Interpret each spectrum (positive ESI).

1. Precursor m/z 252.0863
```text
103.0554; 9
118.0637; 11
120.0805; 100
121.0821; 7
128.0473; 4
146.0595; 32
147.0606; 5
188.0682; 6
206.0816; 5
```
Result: [M+H]+ of C12H13NO5; best candidate, uncertain: n-carboxyacetyl-d-phenylalanine, O=C(O)CC(=O)NC(Cc1ccccc1)C(=O)O. Confidence 0.52. Observed at 3.3 min.
Structure candidates for C12H13NO5 [M+H]+, most likely first: n-carboxyacetyl-d-phenylalanine, O=C(O)CC(=O)NC(Cc1ccccc1)C(=O)O: 52%; not listed: 48%
Peak assignments: 120.0805 = C8H10N+; 146.0595 = C9H8NO+; 206.0816 = C11H12NO3+

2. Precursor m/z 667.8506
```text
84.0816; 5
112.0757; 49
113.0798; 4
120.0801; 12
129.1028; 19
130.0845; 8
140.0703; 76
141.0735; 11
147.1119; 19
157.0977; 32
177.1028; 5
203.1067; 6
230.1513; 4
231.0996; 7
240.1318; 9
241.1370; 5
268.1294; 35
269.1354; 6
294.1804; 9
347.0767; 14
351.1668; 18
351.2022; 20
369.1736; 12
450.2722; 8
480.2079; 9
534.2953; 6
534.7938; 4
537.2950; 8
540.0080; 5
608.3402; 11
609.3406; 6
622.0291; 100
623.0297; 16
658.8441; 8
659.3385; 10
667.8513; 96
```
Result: Low-mass fragments fit 157.0977 C7H13N2O2+, 140.0703 C7H10NO2+, 129.1028 C6H13N2O+, 112.0757 C6H10NO+. Observed at 3.4 min.

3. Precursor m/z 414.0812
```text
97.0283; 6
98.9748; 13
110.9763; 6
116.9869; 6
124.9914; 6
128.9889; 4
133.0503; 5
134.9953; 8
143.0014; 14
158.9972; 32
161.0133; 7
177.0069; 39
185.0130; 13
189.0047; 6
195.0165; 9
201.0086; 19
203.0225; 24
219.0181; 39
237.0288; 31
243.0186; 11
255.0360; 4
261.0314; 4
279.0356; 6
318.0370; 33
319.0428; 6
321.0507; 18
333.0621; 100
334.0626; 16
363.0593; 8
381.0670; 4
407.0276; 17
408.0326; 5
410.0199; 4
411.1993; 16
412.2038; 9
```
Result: Likely metal adduct ion. Confidence 0.52. Observed at 3.6 min.

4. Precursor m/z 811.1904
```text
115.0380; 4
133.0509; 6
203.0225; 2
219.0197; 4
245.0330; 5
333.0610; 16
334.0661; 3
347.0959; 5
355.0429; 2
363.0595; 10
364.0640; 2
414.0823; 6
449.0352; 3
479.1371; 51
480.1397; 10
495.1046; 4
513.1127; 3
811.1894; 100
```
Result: Tentatively COc1c(O)cc2oc(-c3ccc(O)c(O)c3)c(OC3OC(COC4OC(CO)C(O)C(O)C4O)C(O)C(O)C3OC3OCC(O)(CO)C3O)c(=O)c2c1O or a related isomer (C33H40O22, [M+Na]+). Likely class: Flavonoids. Confidence 0.52. Observed at 3.6 min.
Structure candidates for C33H40O22 [M+Na]+, most likely first: COc1c(O)cc2oc(-c3ccc(O)c(O)c3)c(OC3OC(COC4OC(CO)C(O)C(O)C4O)C(O)C(O)C3OC3OCC(O)(CO)C3O)c(=O)c2c1O: 28%; not listed: 72%
Peak assignments: 333.0610 = C16H13O8+; 347.0959 = C12H20NaO10+; 355.0429 = C16H12NaO8+; 449.0352 = C19H13O13+; 479.1371 = C17H28NaO14+; 811.1894 = C33H40NaO22+ precursor

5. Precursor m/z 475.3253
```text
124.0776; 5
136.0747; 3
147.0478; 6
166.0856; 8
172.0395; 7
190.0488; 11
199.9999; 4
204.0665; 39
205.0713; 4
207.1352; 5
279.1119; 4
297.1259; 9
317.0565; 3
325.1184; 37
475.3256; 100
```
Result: Composition C24H44N4NaO4+; not identified further. Another ion of the same compound would help confirm this. Observed at 3.8 min.

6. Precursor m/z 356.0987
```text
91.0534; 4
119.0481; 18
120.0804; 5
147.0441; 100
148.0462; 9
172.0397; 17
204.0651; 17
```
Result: Likely formula C15H14O9 ([M+NH4]+, ion C15H18NO9+). Confidence 0.83. Observed at 3.8 min.
Structure candidates for C15H14O9 [M+NH4]+, most likely first: 2-O-acetyl-trans-coutaric acid, CC(=O)OC(C(=O)O)C(OC(=O)C=Cc1ccc(O)cc1)C(=O)O: 10%; O=C(O)CC(C(=O)O)C(OC(=O)C=Cc1ccc(O)cc1)C(=O)O: 9%; O=C(O)CC(CC(=O)O)(OC(=O)C=Cc1ccc(O)cc1)C(=O)O (in silico): 5%; not listed: 76%
Peak assignments: 91.0534 = C7H7+; 147.0441 = C9H7O2+; 172.0397 = C10H6NO2+; 204.0651 = C11H10NO3+

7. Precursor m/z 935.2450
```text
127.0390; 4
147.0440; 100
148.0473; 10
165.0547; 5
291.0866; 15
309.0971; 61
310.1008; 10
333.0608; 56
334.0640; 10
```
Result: Tentatively COc1c(O)cc2oc(-c3ccc(O)c(O)c3)c(OC3OC(COC4OC(CO)C(O)C(O)C4OC(=O)C=Cc4ccc(O)cc4)C(O)C(O)C3OC3OCC(O)(CO)C3O)c(=O)c2c1O or a related isomer (C42H46O24, [M+H]+). Likely class: Flavonoids. Confidence 0.51. Observed at 3.8 min.
Structure candidates for C42H46O24 [M+H]+, most likely first: COc1c(O)cc2oc(-c3ccc(O)c(O)c3)c(OC3OC(COC4OC(CO)C(O)C(O)C4OC(=O)C=Cc4ccc(O)cc4)C(O)C(O)C3OC3OCC(O)(CO)C3O)c(=O)c2c1O: 12%; not listed: 88%
Peak assignments: 127.0390 = C6H7O3+; 147.0440 = C9H7O2+; 165.0547 = C9H9O3+; 291.0866 = C15H15O6+; 309.0971 = C15H17O7+; 333.0608 = C16H13O8+

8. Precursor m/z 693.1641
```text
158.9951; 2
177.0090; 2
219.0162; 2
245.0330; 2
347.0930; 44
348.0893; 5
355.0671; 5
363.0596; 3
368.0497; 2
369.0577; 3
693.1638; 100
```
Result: Composition C29H34NaO18+; not identified further. Observed at 3.9 min.

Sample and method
Source given for the study: food metagenome
Instrument: maXis
Study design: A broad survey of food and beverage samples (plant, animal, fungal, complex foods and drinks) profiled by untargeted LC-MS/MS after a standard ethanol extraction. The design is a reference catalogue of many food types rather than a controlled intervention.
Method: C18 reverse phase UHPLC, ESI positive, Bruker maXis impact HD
Food category: food_source_plant
Setting: solid material, frozen
Extract: ethanol-water (19:1)
Material: Spinach_raw
Study: GFOP - Food - Beverage - Data set 1
Tags: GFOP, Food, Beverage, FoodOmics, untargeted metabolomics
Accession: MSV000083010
